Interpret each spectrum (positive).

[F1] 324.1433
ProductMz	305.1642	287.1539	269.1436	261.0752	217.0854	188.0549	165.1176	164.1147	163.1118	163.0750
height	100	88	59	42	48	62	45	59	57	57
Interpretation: Peaks explained: 188.0549 C7H10NO5+, 163.1118 C11H15O+, 163.0750 C10H11O2+. Likely formula C16H21NO6 ([M+H]+, ion C16H22NO6+). RT = 3.8 min

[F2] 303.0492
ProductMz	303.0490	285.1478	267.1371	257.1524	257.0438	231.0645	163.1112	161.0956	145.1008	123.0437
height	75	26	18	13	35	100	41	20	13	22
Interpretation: Neutral losses: CH2O2 to 257.0438. Peaks explained: 257.0438 C14H9O5+, 231.0645 C13H11O4+, 123.0437 C7H7O2+. Best ion formula, uncertain: C15H11O7+. Possibly formed in the source. RT = 3.8 min

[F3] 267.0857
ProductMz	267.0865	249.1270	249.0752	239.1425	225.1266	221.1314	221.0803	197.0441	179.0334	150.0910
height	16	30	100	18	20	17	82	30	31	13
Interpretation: Neutral losses: H2O to 249.0752, CH2O2 to 221.0803. Likely formula C13H14O6 ([M+H]+, ion C13H15O6+). RT = 3.9 min

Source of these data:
Species: Alternaria
MS platform: Q Exactive
Study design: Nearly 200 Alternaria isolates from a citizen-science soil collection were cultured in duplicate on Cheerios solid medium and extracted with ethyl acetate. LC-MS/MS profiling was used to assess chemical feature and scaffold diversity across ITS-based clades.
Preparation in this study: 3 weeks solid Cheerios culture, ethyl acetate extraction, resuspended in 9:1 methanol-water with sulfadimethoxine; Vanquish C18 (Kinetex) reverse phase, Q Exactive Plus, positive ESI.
Material: fungal culture extract
Time: 3 weeks
Extract: ethyl acetate
Method: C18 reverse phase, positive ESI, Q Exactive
Project: Chemical and Genetic Fungal Diversity
Keywords: LCMS, ALTERNARIA
MassIVE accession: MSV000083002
